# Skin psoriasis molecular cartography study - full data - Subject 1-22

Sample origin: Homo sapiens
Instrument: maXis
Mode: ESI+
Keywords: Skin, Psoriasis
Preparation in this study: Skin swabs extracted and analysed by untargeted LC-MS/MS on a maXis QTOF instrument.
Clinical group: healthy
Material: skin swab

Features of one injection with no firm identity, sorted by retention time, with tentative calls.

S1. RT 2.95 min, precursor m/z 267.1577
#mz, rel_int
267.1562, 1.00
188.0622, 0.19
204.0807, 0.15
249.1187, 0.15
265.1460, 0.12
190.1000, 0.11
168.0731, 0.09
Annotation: Ion formula probably C13H24NaO4+. A better scan would help confirm this.

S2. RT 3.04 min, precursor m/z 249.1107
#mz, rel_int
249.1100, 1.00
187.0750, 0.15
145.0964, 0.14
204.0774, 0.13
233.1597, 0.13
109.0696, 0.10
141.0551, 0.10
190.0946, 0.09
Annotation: Ion formula probably C14H17O4+. A better scan would help confirm this.

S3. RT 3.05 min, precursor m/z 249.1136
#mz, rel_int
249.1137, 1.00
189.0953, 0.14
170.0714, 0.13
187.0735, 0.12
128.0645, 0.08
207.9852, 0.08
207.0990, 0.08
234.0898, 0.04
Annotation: Ion formula C14H17O4+; adduct and structure open. A better scan would help confirm this.
